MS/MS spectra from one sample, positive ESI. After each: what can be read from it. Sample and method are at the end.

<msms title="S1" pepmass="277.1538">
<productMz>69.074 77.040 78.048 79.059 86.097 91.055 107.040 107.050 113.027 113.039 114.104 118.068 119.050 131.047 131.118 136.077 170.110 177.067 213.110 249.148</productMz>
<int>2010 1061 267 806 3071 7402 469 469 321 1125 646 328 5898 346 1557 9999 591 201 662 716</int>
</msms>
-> Ion C15H21N2O3+, likely [M+H]+ of C15H20N2O3; structure open. RT = 838 s.
Structure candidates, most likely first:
- Cyclo(Tyr-Leu), CC(C)CC1NC(=O)C(Cc2ccc(O)cc2)NC1=O as [M+H]+: 0.09
- H-Tyr-Ile-OH, CCC(C)C(NC(=O)C(N)Cc1ccc(O)cc1)C(=O)O as [M+H-H2O]+: 0.04
- CCC(C)C1NC(=O)C(Cc2ccc(O)cc2)NC1=O as [M+H]+: 0.04
- not listed: 0.83
Fragment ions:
- 136.077: C8H10NO+
- 131.118: C6H15N2O+
- 119.050: C8H7O+
- 113.039: C9H5+
- 107.050: C7H7O+
- 91.055: C7H7+
- 86.097: C5H12N+
- 77.040: C6H5+

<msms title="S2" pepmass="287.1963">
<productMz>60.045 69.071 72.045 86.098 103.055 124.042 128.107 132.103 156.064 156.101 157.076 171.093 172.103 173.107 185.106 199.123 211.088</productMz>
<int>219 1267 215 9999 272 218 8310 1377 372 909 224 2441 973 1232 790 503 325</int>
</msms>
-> Small ions: 132.103 C6H14NO2+. Formula: undetermined. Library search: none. RT = 838 s

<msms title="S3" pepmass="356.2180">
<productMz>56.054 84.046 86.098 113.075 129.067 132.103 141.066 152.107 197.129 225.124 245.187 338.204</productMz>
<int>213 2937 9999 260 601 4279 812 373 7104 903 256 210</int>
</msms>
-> Composition C17H30N3O5+; not identified further. RT = 838 s.
Fragment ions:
- 225.124: C11H17N2O3+
- 197.129: C10H17N2O2+
- 141.066: C6H9N2O2+
- 132.103: C6H14NO2+
- 84.046: C4H6NO+

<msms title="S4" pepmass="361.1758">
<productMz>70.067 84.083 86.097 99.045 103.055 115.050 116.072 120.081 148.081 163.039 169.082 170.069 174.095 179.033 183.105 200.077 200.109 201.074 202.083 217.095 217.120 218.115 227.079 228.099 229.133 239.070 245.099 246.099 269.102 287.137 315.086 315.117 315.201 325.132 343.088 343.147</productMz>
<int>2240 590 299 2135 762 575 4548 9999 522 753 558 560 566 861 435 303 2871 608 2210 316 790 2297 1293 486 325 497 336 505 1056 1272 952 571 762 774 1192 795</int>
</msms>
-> Tentative composition C17H26N2NaO5+. Another ion of the same compound would help confirm this. RT = 838 s.
Fragment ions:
- 287.137: C14H20N2NaO3+ (loss of C3H6O2)
- 228.099: C12H15NNaO2+
- 227.079: C11H12N2NaO2+
- 218.115: C11H17NNaO2+
- 202.083: C10H13NNaO2+
- 201.074: C7H14NaO5+
- 200.109: C13H14NO+
- 179.033: C9H7O4+
- 169.082: C4H13N2O5+
- 163.039: C9H7O3+
- 120.081: C8H10N+
- 116.072: C5H10NO2+
- 115.050: C4H7N2O2+
- 103.055: C8H7+

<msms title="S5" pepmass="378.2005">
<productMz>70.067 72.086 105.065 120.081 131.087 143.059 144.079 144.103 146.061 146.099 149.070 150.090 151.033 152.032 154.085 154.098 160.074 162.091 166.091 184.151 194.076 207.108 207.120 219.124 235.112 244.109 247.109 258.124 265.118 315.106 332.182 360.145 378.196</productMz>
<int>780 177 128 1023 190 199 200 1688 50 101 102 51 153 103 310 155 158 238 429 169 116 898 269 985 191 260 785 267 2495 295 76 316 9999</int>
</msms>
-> Small ions: 120.081 C8H10N+, 105.065 C3H9N2O2+. Formula: undetermined. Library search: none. RT = 838 s

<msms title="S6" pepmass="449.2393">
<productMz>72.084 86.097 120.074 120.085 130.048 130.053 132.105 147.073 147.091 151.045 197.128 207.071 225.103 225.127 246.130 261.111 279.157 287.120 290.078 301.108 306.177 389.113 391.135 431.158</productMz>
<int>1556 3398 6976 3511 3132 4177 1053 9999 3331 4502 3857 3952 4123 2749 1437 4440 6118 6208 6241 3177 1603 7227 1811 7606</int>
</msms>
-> Tentative composition C22H33N4O6+. This spectrum alone may not be enough to confirm it. RT = 839 s.
Fragment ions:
- 301.108: C17H17O5+
- 290.078: C13H12N3O5+
- 287.120: C19H15N2O+
- 261.111: C13H15N3O3+•
- 225.127: C16H17O+
- 225.103: C14H13N2O+
- 197.128: C10H17N2O2+
- 147.091: C9H11N2+
- 130.053: C8H6N2+•
- 86.097: C5H12N+

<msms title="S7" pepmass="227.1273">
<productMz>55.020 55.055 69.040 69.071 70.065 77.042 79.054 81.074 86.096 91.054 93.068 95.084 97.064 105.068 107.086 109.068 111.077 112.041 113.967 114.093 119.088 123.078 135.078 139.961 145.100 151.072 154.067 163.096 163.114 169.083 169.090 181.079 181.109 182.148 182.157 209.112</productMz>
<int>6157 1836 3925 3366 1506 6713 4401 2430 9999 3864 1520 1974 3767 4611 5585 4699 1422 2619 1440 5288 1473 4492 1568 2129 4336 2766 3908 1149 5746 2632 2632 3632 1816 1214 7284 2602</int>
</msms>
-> Small ions: 107.086 C8H11+, 91.054 C7H7+, 86.096 C5H12N+, 70.065 C4H8N+, 69.071 C5H9+, 55.055 C4H7+. Formula: undetermined. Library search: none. RT = 840 s

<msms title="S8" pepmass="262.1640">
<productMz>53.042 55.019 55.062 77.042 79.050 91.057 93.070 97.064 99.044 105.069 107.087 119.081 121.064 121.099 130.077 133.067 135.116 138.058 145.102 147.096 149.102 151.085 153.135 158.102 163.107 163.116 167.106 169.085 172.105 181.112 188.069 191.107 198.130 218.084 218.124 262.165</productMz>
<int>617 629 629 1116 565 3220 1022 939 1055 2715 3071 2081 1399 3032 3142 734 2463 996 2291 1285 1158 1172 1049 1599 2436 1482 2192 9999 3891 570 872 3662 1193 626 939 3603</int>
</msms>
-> Small ions: 145.102 C11H13+, 93.070 C7H9+, 55.019 C3H3O+. Formula: undetermined. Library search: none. RT = 840 s

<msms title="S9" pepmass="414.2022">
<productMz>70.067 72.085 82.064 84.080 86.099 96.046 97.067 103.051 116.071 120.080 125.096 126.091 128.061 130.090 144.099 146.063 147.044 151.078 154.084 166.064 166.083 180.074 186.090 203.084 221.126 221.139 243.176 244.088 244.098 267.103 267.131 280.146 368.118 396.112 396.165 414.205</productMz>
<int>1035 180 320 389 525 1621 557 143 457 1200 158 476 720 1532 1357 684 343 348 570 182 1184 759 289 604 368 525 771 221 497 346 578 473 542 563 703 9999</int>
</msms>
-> Small ions: 116.071 C5H10NO2+, 84.080 C5H10N+. Formula: undetermined. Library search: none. RT = 840 s

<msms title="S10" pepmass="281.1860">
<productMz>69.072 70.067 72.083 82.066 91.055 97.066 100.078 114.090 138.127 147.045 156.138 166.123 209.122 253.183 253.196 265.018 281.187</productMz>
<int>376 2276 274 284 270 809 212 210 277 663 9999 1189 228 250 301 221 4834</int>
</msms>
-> Ion C15H25N2O3+, likely [M+H]+ of C15H24N2O3; structure open. RT = 841 s.
Fragment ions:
- 281.187: C15H25N2O3+ (precursor)
- 166.123: C10H16NO+
- 156.138: C9H18NO+
- 147.045: C9H7O2+
- 97.066: C6H9O+

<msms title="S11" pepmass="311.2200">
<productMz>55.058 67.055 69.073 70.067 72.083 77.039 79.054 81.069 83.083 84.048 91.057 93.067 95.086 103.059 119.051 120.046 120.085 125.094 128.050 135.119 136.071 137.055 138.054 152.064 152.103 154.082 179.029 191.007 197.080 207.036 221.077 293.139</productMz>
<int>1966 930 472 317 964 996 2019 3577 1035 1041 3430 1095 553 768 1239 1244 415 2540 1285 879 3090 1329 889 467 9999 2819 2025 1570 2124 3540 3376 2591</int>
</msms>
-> Tentative composition C18H31O4+. This spectrum alone may not be enough to confirm it. Some main peaks are unassigned, so the spectrum may be mixed. RT = 841 s

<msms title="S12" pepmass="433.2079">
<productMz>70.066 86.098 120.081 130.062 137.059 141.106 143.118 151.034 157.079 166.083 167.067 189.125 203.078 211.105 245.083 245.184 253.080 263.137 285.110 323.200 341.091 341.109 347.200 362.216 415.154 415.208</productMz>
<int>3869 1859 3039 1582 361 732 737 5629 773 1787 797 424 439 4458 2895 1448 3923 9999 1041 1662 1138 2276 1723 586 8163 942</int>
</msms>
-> Small ions: 120.081 C8H10N+, 70.066 C4H8N+. Formula: undetermined. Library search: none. RT = 841 s

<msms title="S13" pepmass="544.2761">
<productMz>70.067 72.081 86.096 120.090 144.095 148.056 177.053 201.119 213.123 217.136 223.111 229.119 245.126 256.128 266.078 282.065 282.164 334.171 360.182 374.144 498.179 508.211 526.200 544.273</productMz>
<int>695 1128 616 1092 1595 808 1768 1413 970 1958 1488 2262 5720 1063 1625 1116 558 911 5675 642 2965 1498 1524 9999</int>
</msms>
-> Small ions: 86.096 C5H12N+, 72.081 C4H10N+. Formula: undetermined. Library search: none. RT = 841 s

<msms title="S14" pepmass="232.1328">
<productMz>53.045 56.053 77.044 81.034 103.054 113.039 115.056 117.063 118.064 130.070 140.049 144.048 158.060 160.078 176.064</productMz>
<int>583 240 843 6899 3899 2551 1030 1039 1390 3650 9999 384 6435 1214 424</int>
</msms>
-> Tentative composition C14H18NO2+. RT = 842 s.
Fragment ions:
- 158.060: C10H8NO+ (loss of C4H10O)
- 118.064: C8H8N+
- 113.039: C9H5+
- 103.054: C8H7+
- 81.034: C5H5O+

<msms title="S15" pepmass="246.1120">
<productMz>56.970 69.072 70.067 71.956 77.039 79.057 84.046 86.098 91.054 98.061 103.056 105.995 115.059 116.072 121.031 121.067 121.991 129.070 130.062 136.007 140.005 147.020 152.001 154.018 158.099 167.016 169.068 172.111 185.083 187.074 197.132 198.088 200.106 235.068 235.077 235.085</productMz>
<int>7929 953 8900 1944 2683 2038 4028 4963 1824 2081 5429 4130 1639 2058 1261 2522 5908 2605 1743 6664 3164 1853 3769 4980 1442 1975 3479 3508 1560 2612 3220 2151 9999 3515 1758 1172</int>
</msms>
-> Composition C14H16NO3+; not identified further. Some main peaks are unassigned, so the spectrum may be mixed. RT = 843 s

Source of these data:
Source given for the study: vinegar
MS platform: Agilent 5977B,  TripleTOF5600
Material: commercial vinegar
Title: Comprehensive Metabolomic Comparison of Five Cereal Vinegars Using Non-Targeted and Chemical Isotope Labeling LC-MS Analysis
